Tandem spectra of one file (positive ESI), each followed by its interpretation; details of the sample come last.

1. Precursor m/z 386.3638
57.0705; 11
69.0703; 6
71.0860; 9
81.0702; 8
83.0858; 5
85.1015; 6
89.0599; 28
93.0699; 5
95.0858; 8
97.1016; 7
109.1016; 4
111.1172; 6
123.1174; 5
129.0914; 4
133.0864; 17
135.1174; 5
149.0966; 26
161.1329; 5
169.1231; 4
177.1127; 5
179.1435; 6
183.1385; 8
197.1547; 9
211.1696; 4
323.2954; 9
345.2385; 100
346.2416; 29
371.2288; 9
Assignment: Best ion formula, uncertain: C23H48NO3+. Some main peaks are unassigned, so the spectrum may be mixed. Retention time: 359 s.

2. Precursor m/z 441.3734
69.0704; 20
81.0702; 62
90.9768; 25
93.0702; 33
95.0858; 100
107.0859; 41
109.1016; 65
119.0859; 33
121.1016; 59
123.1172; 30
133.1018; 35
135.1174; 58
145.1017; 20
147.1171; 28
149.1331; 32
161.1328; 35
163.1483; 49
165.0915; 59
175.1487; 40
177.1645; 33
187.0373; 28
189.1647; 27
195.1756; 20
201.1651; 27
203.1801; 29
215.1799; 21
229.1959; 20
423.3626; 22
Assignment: Losses from the precursor: H2O to 423.3626. By mass alone: 163.1483 C12H19+, 161.1328 C12H17+, 149.1331 C11H17+, 147.1171 C11H15+, 145.1017 C11H13+, 135.1174 C10H15+, 133.1018 C10H13+, 123.1172 C9H15+, 121.1016 C9H13+, 119.0859 C9H11+, 109.1016 C8H13+, 107.0859 C8H11+, 95.0858 C7H11+, 93.0702 C7H9+, 81.0702 C6H9+, 69.0704 C5H9+. Formula: undetermined. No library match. Retention time: 359 s.

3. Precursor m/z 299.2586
55.0548; 23 (C4H7+)
57.0705; 100 (C4H9+)
62.0606; 39
67.0547; 44 (C5H7+)
69.0704; 59 (C5H9+)
71.0860; 99 (C5H11+)
79.0546; 13 (C6H7+)
81.0702; 92 (C6H9+)
83.0858; 67 (C6H11+)
95.0858; 51 (C7H11+)
97.1015; 67 (C7H13+)
107.0859; 31 (C8H11+ (loss of C10H24O3))
109.1016; 47 (C8H13+ (loss of C10H22O3))
111.1172; 34 (C8H15+ (loss of C10H20O3))
121.1016; 17 (C9H13+ (loss of C9H22O3))
123.1173; 54 (C9H15+ (loss of C9H20O3))
133.1017; 24 (C10H13+ (loss of C8H22O3))
135.1174; 12 (C10H15+ (loss of C8H20O3))
141.1280; 73 (C9H17O+ (loss of C9H18O2))
147.1174; 18 (C11H15+ (loss of C7H20O3))
161.1329; 15 (C12H17+ (loss of C6H18O3))
163.1485; 12 (C12H19+ (loss of C6H16O3))
175.1488; 13
245.2269; 32 (C18H29+ (loss of 3 H2O))
253.2529; 21 (C17H33O+ (loss of CH2O2))
263.2376; 27 (C18H31O+ (loss of 2 H2O))
281.2480; 14 (C18H33O2+ (loss of H2O))
299.2589; 33 (C18H35O3+ precursor)
Assignment: Ion C18H35O3+, likely [M+H]+ of C18H34O3; structure open. Class: Fatty Acyls. Retention time: 368 s.
Ranked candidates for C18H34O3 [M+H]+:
- 9-Oxooctadecanoic acid, CCCCCCCCCC(=O)CCCCCCCC(=O)O, p=0.30
- 10-Oxooctadecanoic acid, CCCCCCCCC(=O)CCCCCCCCC(=O)O, p=0.05
- FA 18:1+1O, CCCCCCCCC1OC1CCCCCCCC(=O)O, p=0.04
- not listed, p=0.61

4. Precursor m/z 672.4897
57.0705; 22 (C4H9+)
59.0499; 15 (C3H7O+)
70.0149; 4
71.0861; 17 (C5H11+)
73.0653; 8 (C4H9O+)
80.9487; 4
85.1016; 13 (C6H13+)
87.0444; 16 (C4H7O2+)
89.0600; 59 (C4H9O2+)
91.8886; 5
95.0857; 4 (C7H11+)
103.0393; 100 (C4H7O3+)
103.0757; 7 (C5H11O2+)
104.0427; 4
106.9578; 4
117.0915; 5 (C6H13O2+)
131.0709; 8 (C6H11O3+)
133.0867; 20 (C6H13O3+)
134.1057; 5
147.0659; 11 (C6H11O4+)
170.0302; 4 (C3H8NO7+)
170.8299; 4
177.1132; 6 (C8H17O4+)
335.2563; 10
346.9782; 5
361.2716; 30
392.4412; 5
562.7801; 5
Assignment: Tentatively CCCCCCCCCCCCCOCCOCCOCCOCCOCCOCCOCCOCCOCCOCC(=O)O or a related isomer (C33H66O12, [M+NH4]+). Class: Carboxylic acids and derivatives. Retention time: 373 s.
Ranked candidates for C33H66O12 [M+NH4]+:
- CCCCCCCCCCCCCOCCOCCOCCOCCOCCOCCOCCOCCOCCOCC(=O)O, p=0.50
- not listed, p=0.50

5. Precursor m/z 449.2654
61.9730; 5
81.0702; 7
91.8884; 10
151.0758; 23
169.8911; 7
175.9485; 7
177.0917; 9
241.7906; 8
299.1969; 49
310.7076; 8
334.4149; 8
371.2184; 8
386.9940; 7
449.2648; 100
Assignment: Losses from the precursor: C6H6 to 371.2184. By mass alone: 81.0702 C6H9+. Ranked ion formulas (unconfirmed): C24H37N2O6+ (score 0.32, explains 48%). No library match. Retention time: 374 s.

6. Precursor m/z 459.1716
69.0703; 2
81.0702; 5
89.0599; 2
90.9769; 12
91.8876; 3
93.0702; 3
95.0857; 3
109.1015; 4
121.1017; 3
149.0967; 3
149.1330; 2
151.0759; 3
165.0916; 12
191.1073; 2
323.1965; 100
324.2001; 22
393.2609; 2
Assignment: By mass alone: 165.0916 C10H13O2+, 81.0702 C6H9+. Formula: undetermined. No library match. Retention time: 379 s.

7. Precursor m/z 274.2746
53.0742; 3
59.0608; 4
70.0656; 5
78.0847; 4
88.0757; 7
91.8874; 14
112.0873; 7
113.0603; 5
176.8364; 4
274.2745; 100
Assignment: Best ion formula, uncertain: C16H36NO2+. Retention time: 426 s.

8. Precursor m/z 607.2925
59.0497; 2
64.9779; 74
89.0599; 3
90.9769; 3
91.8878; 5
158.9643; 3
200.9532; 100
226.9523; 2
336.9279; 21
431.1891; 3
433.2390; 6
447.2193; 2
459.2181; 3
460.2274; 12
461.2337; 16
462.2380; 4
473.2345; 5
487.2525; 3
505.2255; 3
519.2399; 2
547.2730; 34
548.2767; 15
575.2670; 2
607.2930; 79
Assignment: Losses from the precursor: C2H4O2 to 547.2730, C6H10O4 to 461.2337. Formula: undetermined. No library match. Retention time: 438 s.

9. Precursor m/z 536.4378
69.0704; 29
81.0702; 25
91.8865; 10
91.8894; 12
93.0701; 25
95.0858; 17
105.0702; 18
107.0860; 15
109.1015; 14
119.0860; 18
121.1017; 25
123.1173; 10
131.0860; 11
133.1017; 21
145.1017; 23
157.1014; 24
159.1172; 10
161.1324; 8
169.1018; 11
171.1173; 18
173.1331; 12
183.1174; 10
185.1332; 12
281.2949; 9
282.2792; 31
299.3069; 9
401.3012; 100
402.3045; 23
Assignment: By mass alone: 173.1331 C13H17+, 171.1173 C13H15+, 169.1018 C13H13+, 161.1324 C12H17+, 159.1172 C12H15+, 157.1014 C12H13+, 145.1017 C11H13+, 133.1017 C10H13+, 131.0860 C10H11+, 123.1173 C9H15+, 121.1017 C9H13+, 119.0860 C9H11+, 109.1015 C8H13+, 107.0860 C8H11+, 105.0702 C8H9+, 95.0858 C7H11+, 93.0701 C7H9+, 81.0702 C6H9+, 69.0704 C5H9+. Formula: undetermined. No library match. Retention time: 463 s.

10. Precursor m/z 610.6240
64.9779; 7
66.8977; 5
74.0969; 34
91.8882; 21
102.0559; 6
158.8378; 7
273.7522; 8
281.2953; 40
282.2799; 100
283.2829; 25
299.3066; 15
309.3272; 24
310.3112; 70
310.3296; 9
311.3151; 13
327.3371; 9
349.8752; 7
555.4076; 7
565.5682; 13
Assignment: Losses from the precursor: C2H7N to 565.5682. By mass alone: 74.0969 C4H12N+. Ranked ion formulas (unconfirmed): C38H80N3O2+ (score 0.09, explains 57%). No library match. Retention time: 487 s.

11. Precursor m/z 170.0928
56.0501; 10 (C3H6N+ (loss of C4H6N2O2))
59.0610; 61 (C2H7N2+ (loss of C5H5NO2))
60.0562; 10
70.0656; 9 (C4H8N+ (loss of C3H4N2O2))
72.0449; 8 (C3H6NO+ (loss of C4H6N2O))
72.0812; 9 (C4H10N+ (loss of C3H2N2O2))
83.0607; 27 (C4H7N2+ (loss of C3H5NO2))
84.0447; 12 (C4H6NO+ (loss of C3H6N2O))
84.0811; 10 (C5H10N+ (loss of C2H2N2O2))
85.0764; 19 (C4H9N2+ (loss of C3H3NO2))
89.0712; 11 (C3H9N2O+ (loss of C4H3NO))
97.0764; 9 (C5H9N2+ (loss of C2H3NO2))
98.0715; 28 (C4H8N3+ (loss of C3H4O2))
100.0872; 9 (C4H10N3+ (loss of C3H2O2))
109.0765; 6 (C6H9N2+ (loss of CH3NO2))
110.0716; 10 (C5H8N3+ (loss of C2H4O2))
111.0921; 72 (C6H11N2+ (loss of CHNO2))
112.0761; 9 (C6H10NO+ (loss of CH2N2O))
112.0872; 9 (C5H10N3+ (loss of C2H2O2))
113.1077; 65
124.0874; 53 (C6H10N3+ (loss of CH2O2))
125.0715; 10 (C6H9N2O+ (loss of CH3NO))
126.1031; 9 (C6H12N3+ (loss of CO2))
130.9671; 9
148.9775; 100
152.1186; 6
154.1343; 41
170.0929; 7 (C7H12N3O2+ precursor)
Assignment: Ion C7H12N3O2+, likely [M+H]+ of C7H11N3O2; structure open. Retention time: 496 s.
Ranked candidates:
- 1-Methyl-L-histidine, Cn1cnc(CC(N)C(=O)O)c1 as [M+H]+, p=0.06
- 3-methylhistidine, C[n+]1c[nH]cc1CC(N)C(=O)O as [M+H]+, p=0.06
- 2-(1H-imidazol-5-ylmethylamino)propanoic acid, CC(NCc1cnc[nH]1)C(=O)O as [M+H]+, p=0.04
- not listed, p=0.84

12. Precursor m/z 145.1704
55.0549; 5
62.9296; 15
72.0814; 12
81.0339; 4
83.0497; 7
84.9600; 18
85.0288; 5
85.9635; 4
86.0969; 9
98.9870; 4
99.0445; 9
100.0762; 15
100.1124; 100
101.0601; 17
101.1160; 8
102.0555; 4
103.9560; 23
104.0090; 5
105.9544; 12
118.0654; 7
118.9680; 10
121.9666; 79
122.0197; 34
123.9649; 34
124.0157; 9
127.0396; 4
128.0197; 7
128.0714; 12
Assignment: Ion C8H21N2+, likely [M+H]+ of C8H20N2; structure open. Some main peaks are unassigned, so the spectrum may be mixed. Retention time: 585 s.

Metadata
Species: Homo sapiens
Instrument: Q Exactive
Material: feces
Method: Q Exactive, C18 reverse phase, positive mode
Material form: lyophilized
Extract: methanol-water (1:1)
Treatment: vegan diet
Data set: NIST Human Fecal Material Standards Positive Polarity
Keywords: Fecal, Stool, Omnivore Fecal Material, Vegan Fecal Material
